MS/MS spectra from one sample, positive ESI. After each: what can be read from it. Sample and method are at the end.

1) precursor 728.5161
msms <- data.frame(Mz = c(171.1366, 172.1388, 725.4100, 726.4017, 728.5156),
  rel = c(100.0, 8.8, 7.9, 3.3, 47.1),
  label = c("C10H19O2+", NA, NA, NA, "C36H74NO13+ (precursor)"))
Annotation?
Ion formula probably C36H74NO13+. This ion alone may not settle the call. Elutes at 420 s.

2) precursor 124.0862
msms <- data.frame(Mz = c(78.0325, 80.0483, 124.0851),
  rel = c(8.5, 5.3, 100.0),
  label = c("C5H4N+", "C5H6N+", "C6H10N3+ (precursor)"))
Best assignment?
C6H10N3+; most likely C6H9N3 as [M+H]+. No structure assigned. A better scan would help confirm this. Elutes at 421 s.
Ranked candidates for C6H9N3 [M+H]+: 34% 2-amino-4,6-dimethylpyrimidine, Cc1cc(C)nc(N)n1 | 19% 2,5-dimethylpyrimidin-4-amine, Cc1ncc(C)c(N)n1 | 47% none of these

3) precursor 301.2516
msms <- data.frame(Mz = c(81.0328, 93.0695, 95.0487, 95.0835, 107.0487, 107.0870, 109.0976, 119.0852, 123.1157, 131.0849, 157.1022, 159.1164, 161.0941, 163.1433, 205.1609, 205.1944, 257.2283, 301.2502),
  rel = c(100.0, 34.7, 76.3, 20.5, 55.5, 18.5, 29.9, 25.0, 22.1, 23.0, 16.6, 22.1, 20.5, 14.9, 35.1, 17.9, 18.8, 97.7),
  label = c("C5H5O+", "C7H9+", "C6H7O+", NA, "C7H7O+", NA, NA, "C9H11+", "C9H15+", "C10H11+", NA, "C12H15+", "C11H13O+", NA, NA, "C15H25+", NA, "C21H33O+ (precursor)"))
Identity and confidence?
Ion formula probably C21H33O+. Elutes at 423 s.

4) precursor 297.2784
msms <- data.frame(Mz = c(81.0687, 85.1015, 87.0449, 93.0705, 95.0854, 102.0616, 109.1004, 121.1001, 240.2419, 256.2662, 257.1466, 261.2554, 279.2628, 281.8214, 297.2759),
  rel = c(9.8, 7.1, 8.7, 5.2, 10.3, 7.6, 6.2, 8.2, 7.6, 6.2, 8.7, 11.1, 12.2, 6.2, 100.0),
  label = c("C6H9+", "C6H13+", NA, NA, "C7H11+", NA, "C8H13+", "C9H13+", NA, NA, NA, "C19H33+", NA, NA, "C19H37O2+ (precursor)"))
Best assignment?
C19H37O2+; most likely C19H36O2 as [M+H]+. No structure assigned. Elutes at 424 s.

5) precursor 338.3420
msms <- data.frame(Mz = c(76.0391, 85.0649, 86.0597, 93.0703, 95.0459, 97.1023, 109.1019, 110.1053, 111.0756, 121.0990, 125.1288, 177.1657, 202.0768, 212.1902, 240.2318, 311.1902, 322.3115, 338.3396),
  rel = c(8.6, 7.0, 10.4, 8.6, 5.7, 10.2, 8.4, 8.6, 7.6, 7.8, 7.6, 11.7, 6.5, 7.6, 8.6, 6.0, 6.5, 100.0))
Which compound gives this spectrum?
Ion formula C22H44NO+; adduct and structure open. A better scan would help confirm this. Elutes at 425 s.

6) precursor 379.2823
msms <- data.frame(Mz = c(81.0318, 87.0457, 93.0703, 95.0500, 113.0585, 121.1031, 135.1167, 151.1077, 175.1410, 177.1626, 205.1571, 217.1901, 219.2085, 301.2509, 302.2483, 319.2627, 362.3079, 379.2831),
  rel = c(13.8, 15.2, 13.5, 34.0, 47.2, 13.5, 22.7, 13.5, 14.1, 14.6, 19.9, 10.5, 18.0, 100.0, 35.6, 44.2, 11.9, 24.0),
  label = c(NA, NA, "C7H9+", NA, "C6H9O2+", NA, "C10H15+", NA, NA, "C13H21+", "C14H21O+", NA, "C16H27+", "C21H33O+", NA, "C21H35O2+", NA, "C23H39O4+ (precursor)"))
What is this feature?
Ion formula probably C23H39O4+. Elutes at 427 s.

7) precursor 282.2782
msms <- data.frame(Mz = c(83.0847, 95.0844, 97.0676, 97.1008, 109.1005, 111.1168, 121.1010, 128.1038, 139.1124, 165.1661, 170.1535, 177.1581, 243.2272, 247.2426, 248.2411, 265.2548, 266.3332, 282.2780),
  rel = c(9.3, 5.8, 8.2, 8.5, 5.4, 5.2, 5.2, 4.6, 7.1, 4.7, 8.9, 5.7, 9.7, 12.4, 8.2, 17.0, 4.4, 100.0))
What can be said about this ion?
Ion formula C18H36NO+; adduct and structure open. Elutes at 432 s.

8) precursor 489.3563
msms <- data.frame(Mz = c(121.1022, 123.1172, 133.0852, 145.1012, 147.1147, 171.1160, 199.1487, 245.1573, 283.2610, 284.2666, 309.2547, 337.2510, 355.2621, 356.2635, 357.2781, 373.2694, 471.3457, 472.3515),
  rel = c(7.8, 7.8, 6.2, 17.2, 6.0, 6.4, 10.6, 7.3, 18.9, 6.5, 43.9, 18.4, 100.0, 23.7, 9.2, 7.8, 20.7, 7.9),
  label = c(NA, "C9H15+", NA, "C11H13+", NA, "C13H15+", NA, NA, "C18H35O2+", NA, "C23H33+", NA, "C24H35O2+", NA, "C24H37O2+", "C24H37O3+", "C30H47O4+", NA))
Best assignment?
C30H49O5+; most likely C30H48O5 as [M+H]+. No structure assigned. Elutes at 438 s.

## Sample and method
Sample origin: Homo sapiens
Acquired on: maXis impact HD
Extract: 90% ethanol-water
Material: stool (fecal swab)
Method: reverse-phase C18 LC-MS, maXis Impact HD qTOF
Title: American Gut Phase 1 - Metabolomics
